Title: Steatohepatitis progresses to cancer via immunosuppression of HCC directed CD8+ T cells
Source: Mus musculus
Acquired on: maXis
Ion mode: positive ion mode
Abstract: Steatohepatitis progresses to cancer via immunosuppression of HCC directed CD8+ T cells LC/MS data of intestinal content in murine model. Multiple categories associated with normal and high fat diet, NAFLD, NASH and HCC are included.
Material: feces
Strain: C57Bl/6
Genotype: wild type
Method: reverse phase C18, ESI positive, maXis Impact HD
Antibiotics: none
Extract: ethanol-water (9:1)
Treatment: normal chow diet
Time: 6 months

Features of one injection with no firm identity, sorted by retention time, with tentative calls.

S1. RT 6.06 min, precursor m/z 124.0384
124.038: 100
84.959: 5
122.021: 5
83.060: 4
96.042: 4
Ion formula probably C6H6NO2+. This scan alone may not settle the call.

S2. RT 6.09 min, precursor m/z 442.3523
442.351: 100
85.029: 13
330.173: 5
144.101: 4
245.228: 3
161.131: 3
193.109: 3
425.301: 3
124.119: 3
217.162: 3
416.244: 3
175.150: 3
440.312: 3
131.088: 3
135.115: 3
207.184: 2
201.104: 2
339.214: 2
Ion formula probably C25H48NO5+.

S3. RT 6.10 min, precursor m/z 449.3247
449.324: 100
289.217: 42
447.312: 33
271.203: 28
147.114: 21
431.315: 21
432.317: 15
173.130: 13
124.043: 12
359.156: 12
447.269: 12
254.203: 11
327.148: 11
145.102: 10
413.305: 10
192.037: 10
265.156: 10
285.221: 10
Ion formula probably C27H45O5+. This scan alone may not settle the call.

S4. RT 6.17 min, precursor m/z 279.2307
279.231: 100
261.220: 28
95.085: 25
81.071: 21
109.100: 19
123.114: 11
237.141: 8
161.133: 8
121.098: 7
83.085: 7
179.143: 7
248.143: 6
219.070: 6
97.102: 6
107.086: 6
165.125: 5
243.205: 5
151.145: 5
Ion formula probably C18H31O2+. This scan alone may not settle the call.

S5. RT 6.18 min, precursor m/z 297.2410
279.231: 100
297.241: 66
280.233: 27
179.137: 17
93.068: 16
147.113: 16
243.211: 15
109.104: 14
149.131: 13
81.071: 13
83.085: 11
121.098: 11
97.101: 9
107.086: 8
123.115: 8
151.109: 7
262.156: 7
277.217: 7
The ion is C18H33O3+.

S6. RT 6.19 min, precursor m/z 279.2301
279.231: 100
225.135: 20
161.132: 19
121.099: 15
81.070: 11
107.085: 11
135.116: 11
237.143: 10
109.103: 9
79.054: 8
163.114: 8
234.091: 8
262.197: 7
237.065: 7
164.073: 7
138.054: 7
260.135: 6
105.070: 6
Ion formula probably C18H31O2+.

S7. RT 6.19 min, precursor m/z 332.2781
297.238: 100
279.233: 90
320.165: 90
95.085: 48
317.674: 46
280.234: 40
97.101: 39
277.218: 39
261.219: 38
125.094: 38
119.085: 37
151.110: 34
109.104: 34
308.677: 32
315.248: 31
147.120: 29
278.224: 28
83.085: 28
Ion formula probably C18H38NO4+. Some main peaks are unassigned, so the spectrum may be mixed.

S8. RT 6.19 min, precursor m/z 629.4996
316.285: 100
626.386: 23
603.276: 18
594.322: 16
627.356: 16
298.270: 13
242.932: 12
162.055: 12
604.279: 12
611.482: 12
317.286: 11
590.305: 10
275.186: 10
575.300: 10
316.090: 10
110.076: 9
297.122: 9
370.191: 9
The ion is C36H69O8+. This scan alone may not settle the call. Some main peaks are unassigned, so the spectrum may be mixed.
